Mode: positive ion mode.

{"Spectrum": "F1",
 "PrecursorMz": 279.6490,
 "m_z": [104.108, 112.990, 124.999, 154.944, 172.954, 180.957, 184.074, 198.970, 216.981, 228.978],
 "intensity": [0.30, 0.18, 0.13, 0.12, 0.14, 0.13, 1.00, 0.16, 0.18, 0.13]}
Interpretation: No annotation. Retention 388 s.

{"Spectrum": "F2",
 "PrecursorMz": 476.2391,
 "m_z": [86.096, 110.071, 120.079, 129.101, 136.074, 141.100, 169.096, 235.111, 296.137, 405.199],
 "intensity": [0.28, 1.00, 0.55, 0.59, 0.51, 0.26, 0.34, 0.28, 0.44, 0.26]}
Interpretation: Ranked ion formulas (unconfirmed): C24H34N3O7+ (score 0.14, explains 87%). By mass alone: 86.096 C5H12N+. Possible markers: 86.096 (leucine or isoleucine immonium). Retention 189 s.

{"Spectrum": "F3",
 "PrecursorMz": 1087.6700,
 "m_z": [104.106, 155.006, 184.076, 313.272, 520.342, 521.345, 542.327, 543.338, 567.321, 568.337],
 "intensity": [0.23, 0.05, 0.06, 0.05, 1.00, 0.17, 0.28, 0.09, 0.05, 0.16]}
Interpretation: Tentative composition C56H101N2O14P2+. A better scan would help confirm this. Much of the strong signal is not assigned to this ion. Retention 389 s.

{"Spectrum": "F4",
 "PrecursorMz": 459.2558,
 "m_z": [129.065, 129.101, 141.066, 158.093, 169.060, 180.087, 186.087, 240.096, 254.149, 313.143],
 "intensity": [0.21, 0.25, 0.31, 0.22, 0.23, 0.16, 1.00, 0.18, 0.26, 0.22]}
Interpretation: Likely formula C19H34N6O7 ([M+H]+, ion C19H35N6O7+). A better scan would help confirm this. Confidence 0.85. Retention 153 s.
Annotated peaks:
m/z 129.065 C5H9N2O2+
m/z 141.066 C6H9N2O2+
m/z 169.060 C7H9N2O3+
m/z 186.087 C7H12N3O3+
m/z 254.149 C12H20N3O3+
m/z 313.143 C17H19N3O3+•
Possible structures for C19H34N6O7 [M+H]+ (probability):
CC(C)CC(NC(=O)C(CCC(N)=O)NC(=O)C(CCC(N)=O)NC(=O)C(C)N)C(=O)O (in silico) 0.12
CCC(C)C(NC(=O)C(CCC(N)=O)NC(=O)C(CCC(N)=O)NC(=O)C(C)N)C(=O)O (in silico) 0.04
not listed 0.84

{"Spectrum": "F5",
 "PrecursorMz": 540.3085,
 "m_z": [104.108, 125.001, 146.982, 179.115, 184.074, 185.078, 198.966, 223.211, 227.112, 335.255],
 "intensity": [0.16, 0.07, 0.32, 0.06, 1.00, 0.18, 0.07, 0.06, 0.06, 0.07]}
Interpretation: Tentative composition C28H47NO7P+. Confidence 0.88. Retention 364 s.
Annotated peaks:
m/z 104.108 C5H14NO+
m/z 125.001 C2H6O4P+

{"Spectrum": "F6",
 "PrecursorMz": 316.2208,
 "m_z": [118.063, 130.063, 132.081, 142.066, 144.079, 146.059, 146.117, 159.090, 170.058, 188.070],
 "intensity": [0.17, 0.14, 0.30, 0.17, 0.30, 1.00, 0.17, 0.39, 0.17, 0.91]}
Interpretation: Tentative composition C15H30N3O4+. A better scan would help confirm this. Confidence 0.66. Retention 211 s.
Annotated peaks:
m/z 132.081 C9H10N+
m/z 142.066 C10H8N+
m/z 146.059 C9H8NO+
m/z 146.117 C7H16NO2+
m/z 159.090 C10H11N2+
m/z 170.058 C11H8NO+

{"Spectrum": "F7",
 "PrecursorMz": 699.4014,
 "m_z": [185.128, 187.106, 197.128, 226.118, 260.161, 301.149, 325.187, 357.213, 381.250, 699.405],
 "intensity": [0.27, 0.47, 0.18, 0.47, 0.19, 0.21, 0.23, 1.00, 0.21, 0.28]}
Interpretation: Unknown. Retention 200 s.

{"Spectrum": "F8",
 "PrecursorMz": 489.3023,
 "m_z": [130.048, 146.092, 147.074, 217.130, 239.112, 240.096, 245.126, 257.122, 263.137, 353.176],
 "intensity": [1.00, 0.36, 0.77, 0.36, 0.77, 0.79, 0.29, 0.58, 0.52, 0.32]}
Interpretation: Tentative composition C26H41N4O5+. A better scan would help confirm this. Confidence 0.70. Retention 251 s.
Annotated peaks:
m/z 146.092 C5H12N3O2+
m/z 239.112 C10H15N4O3+
m/z 240.096 C10H14N3O4+
m/z 263.137 C14H19N2O3+

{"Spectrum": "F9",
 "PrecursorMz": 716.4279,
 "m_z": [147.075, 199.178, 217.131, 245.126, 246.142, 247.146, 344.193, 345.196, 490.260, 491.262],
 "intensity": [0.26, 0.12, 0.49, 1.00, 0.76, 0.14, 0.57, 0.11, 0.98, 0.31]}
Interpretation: Likely formula C36H57N7O8 ([M+H]+, ion C36H58N7O8+). Confidence 0.85. Retention 247 s.
Annotated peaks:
m/z 344.193 C14H26N5O5+
m/z 490.260 C19H36N7O8+

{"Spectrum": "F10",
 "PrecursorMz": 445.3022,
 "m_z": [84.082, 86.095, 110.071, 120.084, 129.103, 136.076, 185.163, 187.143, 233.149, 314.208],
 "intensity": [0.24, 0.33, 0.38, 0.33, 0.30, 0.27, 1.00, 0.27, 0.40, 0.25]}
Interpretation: By mass alone: 86.095 C5H12N+, 84.082 C5H10N+. Possible markers: 86.095 (leucine or isoleucine immonium), 84.082 (lysine or pipecolate immonium). Retention 215 s.

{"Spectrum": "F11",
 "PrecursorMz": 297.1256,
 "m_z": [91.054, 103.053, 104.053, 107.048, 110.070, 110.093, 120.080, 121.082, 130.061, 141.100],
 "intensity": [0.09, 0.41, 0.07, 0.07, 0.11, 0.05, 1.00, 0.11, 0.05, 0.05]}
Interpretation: Likely H-Met-Phe-OH, CSCCC(N)C(=O)NC(Cc1ccccc1)C(=O)O or a close isomer (C14H20N2O3S, [M+H]+). Class: Carboxylic acids and derivatives. Confidence 0.74. Retention 181 s.
Annotated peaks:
m/z 91.054 C7H7+
m/z 103.053 C8H7+
m/z 104.053 C4H10NS+
m/z 107.048 C7H7O+
m/z 120.080 C8H10N+
Possible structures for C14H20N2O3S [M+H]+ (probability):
H-Phe-Met-OH, CSCCC(NC(=O)C(N)Cc1ccccc1)C(=O)O 0.10
H-Met-Phe-OH, CSCCC(N)C(=O)NC(Cc1ccccc1)C(=O)O 0.05
not listed 0.85

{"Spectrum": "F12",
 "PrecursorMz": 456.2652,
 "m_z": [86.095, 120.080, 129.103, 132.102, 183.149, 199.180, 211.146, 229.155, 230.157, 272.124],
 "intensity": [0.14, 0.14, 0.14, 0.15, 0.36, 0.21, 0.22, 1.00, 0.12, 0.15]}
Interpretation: By mass alone: 86.095 C5H12N+. Retention 236 s.

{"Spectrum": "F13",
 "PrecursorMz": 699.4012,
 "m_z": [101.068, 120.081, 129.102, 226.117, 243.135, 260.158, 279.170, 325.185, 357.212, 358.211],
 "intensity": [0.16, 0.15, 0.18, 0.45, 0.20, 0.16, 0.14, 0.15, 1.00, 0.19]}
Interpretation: Tentative composition C31H55N8O10+. Confidence 0.54. Retention 202 s.
Annotated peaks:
m/z 120.081 C8H10N+
m/z 279.170 C15H23N2O3+
m/z 358.211 C20H28N3O3+
Possible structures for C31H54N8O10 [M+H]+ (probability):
CCC(C)C(NC(=O)C(CCC(N)=O)NC(=O)C1CCCN1)C(=O)NC(C(=O)NC(CC(C)C)C(=O)NC(C)C(=O)NCC(=O)O)C(C)O 0.08
CCC(C)C(NC(=O)C(CC(=O)O)NC(=O)C(N)CCCCN)C(=O)NC(CCC(N)=O)C(=O)N1CCCC1C(=O)NC(C(=O)O)C(C)C (in silico) 0.06
not listed 0.86

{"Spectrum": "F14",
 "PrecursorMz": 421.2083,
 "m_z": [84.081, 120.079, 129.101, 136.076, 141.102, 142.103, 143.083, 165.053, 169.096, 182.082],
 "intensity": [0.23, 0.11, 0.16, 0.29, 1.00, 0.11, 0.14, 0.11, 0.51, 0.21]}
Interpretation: Likely formula C20H28N4O6 ([M+H]+, ion C20H29N4O6+). A better scan would help confirm this. Confidence 0.91. Retention 147 s.
Annotated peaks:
m/z 84.081 C5H10N+
m/z 136.076 C8H10NO+
m/z 141.102 C7H13N2O+
m/z 165.053 C9H9O3+
m/z 169.096 C8H13N2O2+
m/z 182.082 C9H12NO3+
Possible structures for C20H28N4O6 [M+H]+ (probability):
CC(NC(=O)C(C)NC(=O)C1CCCN1)C(=O)NC(Cc1ccc(O)cc1)C(=O)O (in silico) 0.12
CC(N)C(=O)N1CCCC1C(=O)NC(C)C(=O)NC(Cc1ccc(O)cc1)C(=O)O (in silico) 0.06
not listed 0.82

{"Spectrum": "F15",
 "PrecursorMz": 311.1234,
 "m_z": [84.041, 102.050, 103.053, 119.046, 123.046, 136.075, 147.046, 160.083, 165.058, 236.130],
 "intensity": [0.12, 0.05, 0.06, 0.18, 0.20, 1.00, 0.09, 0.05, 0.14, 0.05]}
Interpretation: Likely Glutamyltyrosine, NC(CCC(=O)NC(Cc1ccc(O)cc1)C(=O)O)C(=O)O or a close isomer (C14H18N2O6, [M+H]+). Confidence 0.71. Retention 63 s.
Annotated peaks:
m/z 136.075 C8H10NO+
m/z 165.058 C12H7N+•
Possible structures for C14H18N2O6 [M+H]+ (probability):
alpha-Glutamyl-Tyrosine, NC(CCC(=O)O)C(=O)NC(Cc1ccc(O)cc1)C(=O)O 0.13
Glutamyltyrosine, NC(CCC(=O)NC(Cc1ccc(O)cc1)C(=O)O)C(=O)O 0.12
tyrosylglutamic acid, NC(Cc1ccc(O)cc1)C(=O)NC(CCC(=O)O)C(=O)O 0.12
not listed 0.63

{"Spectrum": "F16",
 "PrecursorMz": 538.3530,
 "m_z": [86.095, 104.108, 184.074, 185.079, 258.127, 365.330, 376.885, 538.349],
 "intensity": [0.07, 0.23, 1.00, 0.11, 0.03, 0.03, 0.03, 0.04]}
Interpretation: Likely the lipid LPC 18:1;O (C26H52NO8P, [M+H]+). Confidence 0.88. Retention 333 s.
Annotated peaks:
m/z 86.095 C5H12N+
m/z 104.108 C5H14NO+
m/z 538.349 precursor

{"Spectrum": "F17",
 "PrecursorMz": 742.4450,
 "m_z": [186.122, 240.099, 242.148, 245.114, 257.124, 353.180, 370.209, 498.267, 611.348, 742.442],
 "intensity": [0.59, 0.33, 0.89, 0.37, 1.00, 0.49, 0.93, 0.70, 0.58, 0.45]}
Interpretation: Likely formula C33H59N9O10 ([M+H]+, ion C33H60N9O10+). Confidence 0.83. Retention 214 s.
Annotated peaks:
m/z 611.348 C27H47N8O8+
m/z 742.442 precursor

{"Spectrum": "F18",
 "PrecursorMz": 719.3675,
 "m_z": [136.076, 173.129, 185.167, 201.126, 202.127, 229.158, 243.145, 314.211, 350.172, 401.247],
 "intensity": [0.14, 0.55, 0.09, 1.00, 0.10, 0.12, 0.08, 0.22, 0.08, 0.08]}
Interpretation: By mass alone: 136.076 C8H10NO+. Retention 219 s.

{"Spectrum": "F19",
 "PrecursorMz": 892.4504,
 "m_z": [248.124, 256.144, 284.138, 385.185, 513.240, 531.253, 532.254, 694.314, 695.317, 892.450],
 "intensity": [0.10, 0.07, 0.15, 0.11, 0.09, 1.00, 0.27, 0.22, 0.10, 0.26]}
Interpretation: Likely CC(C)C(N)C(=O)NC(C(=O)NC(Cc1ccc(O)cc1)C(=O)N1CCCC1C(=O)NC(Cc1c[nH]c2ccccc12)C(=O)NC(C(=O)NC(CCC(N)=O)C(=O)O)C(C)O)C(C)C or a close isomer (C44H61N9O11, [M+H]+). Confidence 0.76. Retention 230 s.
Annotated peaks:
m/z 256.144 C15H18N3O+
m/z 892.450 precursor
Possible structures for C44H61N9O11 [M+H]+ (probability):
CC(C)C(N)C(=O)NC(C(=O)NC(Cc1ccc(O)cc1)C(=O)N1CCCC1C(=O)NC(Cc1c[nH]c2ccccc12)C(=O)NC(C(=O)NC(CCC(N)=O)C(=O)O)C(C)O)C(C)C 0.76
not listed 0.24

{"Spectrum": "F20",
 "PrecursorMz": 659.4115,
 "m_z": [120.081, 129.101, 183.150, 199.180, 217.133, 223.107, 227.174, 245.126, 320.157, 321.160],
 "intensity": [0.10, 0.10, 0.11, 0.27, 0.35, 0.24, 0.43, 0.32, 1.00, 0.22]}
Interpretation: Likely formula C34H54N6O7 ([M+H]+, ion C34H55N6O7+). Class: Polypeptides. A better scan would help confirm this. Confidence 0.92. Retention 266 s.
Annotated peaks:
m/z 120.081 C8H10N+
m/z 199.180 C11H23N2O+
m/z 217.133 C13H17N2O+
m/z 223.107 C11H15N2O3+

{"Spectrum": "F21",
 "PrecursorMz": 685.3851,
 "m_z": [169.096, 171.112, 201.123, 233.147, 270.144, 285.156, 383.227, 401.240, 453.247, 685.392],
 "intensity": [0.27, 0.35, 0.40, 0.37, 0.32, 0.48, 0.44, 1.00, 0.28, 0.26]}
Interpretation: No confident match or formula. Retention 192 s.

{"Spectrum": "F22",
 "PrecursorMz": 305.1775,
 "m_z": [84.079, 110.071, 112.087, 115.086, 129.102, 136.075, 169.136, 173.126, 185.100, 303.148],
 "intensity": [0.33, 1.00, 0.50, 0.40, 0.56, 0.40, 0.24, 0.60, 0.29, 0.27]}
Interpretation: By mass alone: 84.079 C5H10N+. Possible markers: 84.079 (lysine or pipecolate immonium). Retention 161 s.

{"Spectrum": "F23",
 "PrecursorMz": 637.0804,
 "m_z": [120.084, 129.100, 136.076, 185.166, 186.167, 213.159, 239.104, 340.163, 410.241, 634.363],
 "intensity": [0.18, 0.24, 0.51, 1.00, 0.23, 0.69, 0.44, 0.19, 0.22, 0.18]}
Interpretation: Unknown. Retention 213 s.

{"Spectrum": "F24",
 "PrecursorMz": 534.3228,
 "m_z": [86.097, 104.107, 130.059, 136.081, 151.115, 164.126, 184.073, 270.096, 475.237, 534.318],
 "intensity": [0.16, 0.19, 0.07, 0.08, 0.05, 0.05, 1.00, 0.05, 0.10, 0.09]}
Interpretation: Tentatively the lipid PC 18:2 (C26H48NO8P, [M+H]+). Confidence 0.68. Retention 343 s.
Annotated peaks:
m/z 86.097 C5H12N+
m/z 104.107 C5H14NO+
m/z 184.073 C5H15NO4P+
m/z 534.318 precursor

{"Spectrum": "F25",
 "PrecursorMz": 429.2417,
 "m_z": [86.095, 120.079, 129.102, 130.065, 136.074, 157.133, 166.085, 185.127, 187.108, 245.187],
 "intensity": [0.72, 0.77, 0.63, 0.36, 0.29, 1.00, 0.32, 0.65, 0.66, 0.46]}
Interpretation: By mass alone: 130.065 C9H8N+, 86.095 C5H12N+. Possible markers: 130.065 (indole methylene), 86.095 (leucine or isoleucine immonium). Retention 227 s.

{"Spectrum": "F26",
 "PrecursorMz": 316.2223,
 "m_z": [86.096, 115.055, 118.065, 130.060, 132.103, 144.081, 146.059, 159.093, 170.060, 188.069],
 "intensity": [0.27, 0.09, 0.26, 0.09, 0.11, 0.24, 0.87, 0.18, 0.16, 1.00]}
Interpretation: Tentative composition C15H30N3O4+. Confidence 0.78. Retention 206 s.
Annotated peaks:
m/z 86.096 C5H12N+
m/z 115.055 C9H7+
m/z 118.065 C8H8N+
m/z 130.060 C4H8N3O2+
m/z 144.081 C10H10N+
m/z 146.059 C9H8NO+
m/z 170.060 C11H8NO+

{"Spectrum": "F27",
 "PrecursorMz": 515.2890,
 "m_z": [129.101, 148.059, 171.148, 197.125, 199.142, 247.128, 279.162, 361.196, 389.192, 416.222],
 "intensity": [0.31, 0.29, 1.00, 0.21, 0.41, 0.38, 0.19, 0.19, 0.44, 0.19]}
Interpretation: No annotation. Retention 183 s.

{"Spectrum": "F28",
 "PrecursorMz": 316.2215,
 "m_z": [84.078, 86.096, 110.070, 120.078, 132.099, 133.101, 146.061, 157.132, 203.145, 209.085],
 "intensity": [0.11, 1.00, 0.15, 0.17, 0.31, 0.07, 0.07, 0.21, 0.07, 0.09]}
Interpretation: Tentative composition C15H30N3O4+. A better scan would help confirm this. Confidence 0.77. Retention 204 s.
Annotated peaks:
m/z 86.096 C5H12N+
m/z 110.070 C5H8N3+
m/z 146.061 C9H8NO+

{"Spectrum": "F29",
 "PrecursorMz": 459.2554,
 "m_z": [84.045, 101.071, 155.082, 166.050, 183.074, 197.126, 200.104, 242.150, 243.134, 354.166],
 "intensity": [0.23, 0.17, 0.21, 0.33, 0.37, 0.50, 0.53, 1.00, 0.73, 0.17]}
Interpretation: Tentative composition C19H35N6O7+. Confidence 0.55. Retention 146 s.
Annotated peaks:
m/z 84.045 C4H6NO+
m/z 101.071 C4H9N2O+
m/z 155.082 C7H11N2O2+
m/z 166.050 C8H8NO3+
m/z 197.126 C8H15N5O+•
m/z 242.150 C11H20N3O3+
m/z 354.166 C16H24N3O6+

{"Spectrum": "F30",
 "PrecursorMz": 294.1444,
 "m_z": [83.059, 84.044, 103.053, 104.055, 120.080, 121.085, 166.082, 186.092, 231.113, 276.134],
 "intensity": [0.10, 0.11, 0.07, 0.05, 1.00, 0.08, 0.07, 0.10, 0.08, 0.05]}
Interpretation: [M+H]+ of C14H19N3O4; a weak lead is Gln-Phe, NC(=O)CCC(N)C(=O)NC(Cc1ccccc1)C(=O)O or something close to it. Confidence 0.66. Retention 126 s.
Annotated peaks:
m/z 83.059 C4H7N2+
m/z 84.044 C4H6NO+
m/z 103.053 C8H7+
m/z 120.080 C8H10N+
m/z 166.082 C4H12N3O4+
m/z 186.092 C12H12NO+
m/z 231.113 C13H15N2O2+ (loss of CH5NO2)
m/z 276.134 C14H18N3O3+ (loss of H2O)
Possible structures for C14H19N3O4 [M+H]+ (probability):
Gln-Phe, NC(=O)CCC(N)C(=O)NC(Cc1ccccc1)C(=O)O 0.66
not listed 0.34

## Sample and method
Source: Mus musculus
Mass spectrometer: maXis
Method: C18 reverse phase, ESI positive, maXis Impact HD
Treatment: gavage of Taurocholic acid
Material: stomach
Background: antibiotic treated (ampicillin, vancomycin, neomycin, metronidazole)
Extract: methanol-water (7:3)
Health: healthy
Title: Antibiotic Mice All Tissue
Keywords: Antibiotics, Bile Acids, Mice tissue
